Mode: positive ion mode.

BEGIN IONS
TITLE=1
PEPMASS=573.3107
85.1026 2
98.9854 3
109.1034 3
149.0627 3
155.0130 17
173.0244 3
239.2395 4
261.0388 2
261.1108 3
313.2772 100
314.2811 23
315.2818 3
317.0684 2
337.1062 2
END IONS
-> Likely the lipid LPI 16:0 (C25H49O12P, [M+H]+). Elutes at 6.4 min.

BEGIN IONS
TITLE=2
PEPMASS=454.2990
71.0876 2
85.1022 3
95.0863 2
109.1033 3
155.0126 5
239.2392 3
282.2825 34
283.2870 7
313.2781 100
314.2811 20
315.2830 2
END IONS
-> Fragment formulas: 313.2781 C19H37O3+, 282.2825 C18H36NO+. Likely the lipid LPE 16:0 (C21H44NO7P, [M+H]+). Elutes at 6.4 min.

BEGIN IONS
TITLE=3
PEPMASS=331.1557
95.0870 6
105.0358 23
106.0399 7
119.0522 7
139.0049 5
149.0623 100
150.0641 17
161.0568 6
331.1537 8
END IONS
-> Best ion formula, uncertain: C19H23O5+. The call may need more than this one scan. Elutes at 6.5 min.

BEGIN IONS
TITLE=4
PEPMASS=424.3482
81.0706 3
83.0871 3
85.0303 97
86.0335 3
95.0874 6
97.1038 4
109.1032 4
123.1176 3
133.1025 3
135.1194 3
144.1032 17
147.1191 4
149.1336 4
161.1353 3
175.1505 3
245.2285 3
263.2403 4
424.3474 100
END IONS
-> The ion is C25H46NO4+. Class: Fatty Acyls. A better scan would help confirm this. Elutes at 6.5 min.

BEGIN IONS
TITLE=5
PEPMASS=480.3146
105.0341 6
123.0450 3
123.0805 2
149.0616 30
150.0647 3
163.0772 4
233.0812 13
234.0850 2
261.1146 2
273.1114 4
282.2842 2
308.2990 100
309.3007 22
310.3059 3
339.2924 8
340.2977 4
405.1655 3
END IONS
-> Likely the lipid LPE 18:1 (C23H46NO7P, [M+H]+). A better scan would help confirm this. Elutes at 6.6 min.

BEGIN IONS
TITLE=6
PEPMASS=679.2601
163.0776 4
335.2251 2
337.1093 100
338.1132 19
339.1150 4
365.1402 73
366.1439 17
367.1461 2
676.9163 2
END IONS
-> Formula candidates: C40H39O10+ 0.16. Elutes at 6.6 min.

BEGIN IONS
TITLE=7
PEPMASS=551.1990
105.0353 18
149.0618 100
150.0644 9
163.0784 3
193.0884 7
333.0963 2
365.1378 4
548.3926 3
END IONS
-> C30H31O10+; most likely C30H30O10 as [M+H]+. No structure assigned. A better scan would help confirm this. Elutes at 6.7 min.
Candidates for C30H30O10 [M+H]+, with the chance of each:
O=C(OCCOCCOC(=O)c1ccccc1C(=O)OCCOCCOC(=O)c1ccccc1)c1ccccc1 (in silico) (0.14)
not listed (0.86)

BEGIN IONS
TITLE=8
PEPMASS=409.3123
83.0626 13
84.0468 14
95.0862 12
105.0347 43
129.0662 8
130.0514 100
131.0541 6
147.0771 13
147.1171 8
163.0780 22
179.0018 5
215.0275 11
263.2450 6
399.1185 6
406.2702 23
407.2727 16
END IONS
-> Formula candidates: C20H45N2O4S+ 0.12. Fragments with one fitting formula: 83.0626 C4H7N2+. Elutes at 6.7 min.

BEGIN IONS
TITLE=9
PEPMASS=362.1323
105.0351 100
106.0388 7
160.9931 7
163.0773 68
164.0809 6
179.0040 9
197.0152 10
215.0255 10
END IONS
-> Unassigned. Elutes at 6.7 min.

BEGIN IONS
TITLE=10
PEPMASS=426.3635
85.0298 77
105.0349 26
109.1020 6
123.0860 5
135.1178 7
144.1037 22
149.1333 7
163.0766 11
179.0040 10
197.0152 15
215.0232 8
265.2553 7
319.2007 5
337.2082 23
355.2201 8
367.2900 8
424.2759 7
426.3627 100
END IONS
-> Best ion formula, uncertain: C25H48NO4+. A better scan would help confirm this. Elutes at 6.9 min.

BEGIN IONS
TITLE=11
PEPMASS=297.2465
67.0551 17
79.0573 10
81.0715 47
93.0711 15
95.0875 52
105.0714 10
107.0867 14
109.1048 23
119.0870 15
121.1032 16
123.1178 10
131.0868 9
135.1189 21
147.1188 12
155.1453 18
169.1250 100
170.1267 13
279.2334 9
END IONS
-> Best ion formula, uncertain: C18H33O3+. A better scan would help confirm this. Elutes at 7.0 min.

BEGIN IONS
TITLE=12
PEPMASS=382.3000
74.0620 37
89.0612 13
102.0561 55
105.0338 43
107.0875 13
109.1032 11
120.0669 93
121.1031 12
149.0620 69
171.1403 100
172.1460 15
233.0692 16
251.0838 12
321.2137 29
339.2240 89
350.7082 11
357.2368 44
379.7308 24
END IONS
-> Fragments with one fitting formula: 107.0875 C8H11+, 102.0561 C4H8NO2+, 74.0620 C3H8NO+. Elutes at 7.1 min.

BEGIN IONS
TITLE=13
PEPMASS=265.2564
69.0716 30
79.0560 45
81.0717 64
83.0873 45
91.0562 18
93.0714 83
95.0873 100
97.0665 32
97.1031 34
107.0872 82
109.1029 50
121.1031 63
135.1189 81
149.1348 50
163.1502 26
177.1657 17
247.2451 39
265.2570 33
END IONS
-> The ion is C18H33O+. Class: Fatty Acyls. A better scan would help confirm this. Elutes at 7.1 min.

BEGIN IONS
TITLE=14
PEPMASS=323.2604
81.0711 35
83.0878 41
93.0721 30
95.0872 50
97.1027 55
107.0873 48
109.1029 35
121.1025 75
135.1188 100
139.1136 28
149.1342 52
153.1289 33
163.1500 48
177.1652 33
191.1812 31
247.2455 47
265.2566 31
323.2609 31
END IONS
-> Best ion formula, uncertain: C18H36NaO3+. A better scan would help confirm this. Elutes at 7.1 min.

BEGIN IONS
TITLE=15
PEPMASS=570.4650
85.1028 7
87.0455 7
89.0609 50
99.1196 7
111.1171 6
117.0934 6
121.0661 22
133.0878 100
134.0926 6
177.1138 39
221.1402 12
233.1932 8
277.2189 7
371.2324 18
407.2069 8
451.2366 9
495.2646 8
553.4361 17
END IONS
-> C29H64NO9+; most likely C29H60O9 as [M+NH4]+. No structure assigned. A better scan would help confirm this. Elutes at 7.3 min.

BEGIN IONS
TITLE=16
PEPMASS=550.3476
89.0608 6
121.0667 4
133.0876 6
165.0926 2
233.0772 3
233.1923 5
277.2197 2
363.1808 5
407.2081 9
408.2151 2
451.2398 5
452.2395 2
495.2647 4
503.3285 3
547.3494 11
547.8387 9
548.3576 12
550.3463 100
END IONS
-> Fragments with one fitting formula: 89.0608 C4H9O2+. Elutes at 7.4 min.

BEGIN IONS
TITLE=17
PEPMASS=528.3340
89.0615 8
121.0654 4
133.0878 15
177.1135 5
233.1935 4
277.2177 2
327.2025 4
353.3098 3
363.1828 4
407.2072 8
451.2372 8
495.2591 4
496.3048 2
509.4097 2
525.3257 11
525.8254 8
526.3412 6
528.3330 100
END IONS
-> Mass differences fit CH4O to 496.3048. Fragments with one fitting formula: 89.0615 C4H9O2+. Elutes at 7.4 min.

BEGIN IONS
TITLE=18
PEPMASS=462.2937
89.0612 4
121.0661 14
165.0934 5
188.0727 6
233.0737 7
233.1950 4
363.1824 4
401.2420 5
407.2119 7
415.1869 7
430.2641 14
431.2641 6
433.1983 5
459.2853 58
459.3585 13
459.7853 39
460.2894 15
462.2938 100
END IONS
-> Mass differences fit CH4O to 430.2641. Fragments with one fitting formula: 89.0612 C4H9O2+. Elutes at 7.5 min.

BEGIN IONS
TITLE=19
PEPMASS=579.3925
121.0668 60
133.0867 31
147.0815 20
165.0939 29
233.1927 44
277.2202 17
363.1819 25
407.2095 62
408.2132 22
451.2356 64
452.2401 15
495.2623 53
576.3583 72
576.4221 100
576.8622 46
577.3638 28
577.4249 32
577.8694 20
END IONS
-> Unassigned. Elutes at 7.5 min.

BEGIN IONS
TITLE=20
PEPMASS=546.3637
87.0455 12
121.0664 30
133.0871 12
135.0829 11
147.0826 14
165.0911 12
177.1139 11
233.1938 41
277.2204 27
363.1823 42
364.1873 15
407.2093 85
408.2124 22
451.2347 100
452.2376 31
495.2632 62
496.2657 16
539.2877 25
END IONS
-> Fragments with one fitting formula: 87.0455 C4H7O2+. Elutes at 7.6 min.

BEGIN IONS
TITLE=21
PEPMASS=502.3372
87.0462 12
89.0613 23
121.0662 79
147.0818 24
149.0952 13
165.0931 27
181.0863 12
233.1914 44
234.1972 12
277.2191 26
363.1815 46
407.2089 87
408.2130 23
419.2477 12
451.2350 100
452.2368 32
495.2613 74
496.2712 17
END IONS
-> Fragments with one fitting formula: 89.0613 C4H9O2+, 87.0462 C4H7O2+. Elutes at 7.7 min.

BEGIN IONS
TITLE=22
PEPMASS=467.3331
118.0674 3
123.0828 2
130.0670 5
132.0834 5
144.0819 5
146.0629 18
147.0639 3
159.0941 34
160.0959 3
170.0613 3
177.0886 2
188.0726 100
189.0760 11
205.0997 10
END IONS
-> Fragments: 188.0726 C11H10NO2+, 159.0941 C10H11N2+. Tentatively the lipid FA 18:2 amide of tryptophan (C29H42N2O3, [M+H]+). Elutes at 7.8 min.

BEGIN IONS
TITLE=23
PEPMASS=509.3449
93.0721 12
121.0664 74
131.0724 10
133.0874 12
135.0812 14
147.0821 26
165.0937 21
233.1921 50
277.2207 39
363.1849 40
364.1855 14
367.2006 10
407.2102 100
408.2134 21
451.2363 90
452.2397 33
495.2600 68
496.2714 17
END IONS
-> Fragments with one fitting formula: 93.0721 C7H9+. Elutes at 7.9 min.

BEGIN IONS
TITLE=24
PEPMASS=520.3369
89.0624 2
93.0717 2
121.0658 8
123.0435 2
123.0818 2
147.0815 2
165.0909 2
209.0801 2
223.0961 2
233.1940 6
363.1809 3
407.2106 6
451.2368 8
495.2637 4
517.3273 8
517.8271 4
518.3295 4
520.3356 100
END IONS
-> Fragments with one fitting formula: 93.0717 C7H9+. Elutes at 7.9 min.

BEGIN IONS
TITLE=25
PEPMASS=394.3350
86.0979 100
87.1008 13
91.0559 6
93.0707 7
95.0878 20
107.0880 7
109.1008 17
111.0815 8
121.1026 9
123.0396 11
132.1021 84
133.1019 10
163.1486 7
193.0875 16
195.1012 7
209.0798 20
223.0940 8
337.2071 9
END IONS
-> Likely the lipid FA 18:2 amide of leucine (C24H43NO3, [M+H]+). Elutes at 8.0 min.

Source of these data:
Organism or sample type: Homo sapiens
Acquired on: maXis
Sample metadata: method: C18 RP-UHPLC, positive mode, Bruker maXis; material: milk feed; clinical group: preterm infant
Data set: CMI - IPH - The Association Between Milk Feedings in the Preterm Population
Keywords: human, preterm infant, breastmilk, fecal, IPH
